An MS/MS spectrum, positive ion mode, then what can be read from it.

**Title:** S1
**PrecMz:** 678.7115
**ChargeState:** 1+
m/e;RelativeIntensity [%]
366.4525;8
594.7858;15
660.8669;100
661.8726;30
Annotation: Likely inorganic or metal-containing ion. A better scan would help confirm this. Observed at 68.0 min.

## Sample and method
Sample origin: Homo sapiens
Acquired on: LTQ Orbitrap Velos
Material: primary human airway epithelial cells
Method: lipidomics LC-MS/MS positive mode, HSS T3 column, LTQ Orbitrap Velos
Time: 36 h
Treatment: mock infection
Study: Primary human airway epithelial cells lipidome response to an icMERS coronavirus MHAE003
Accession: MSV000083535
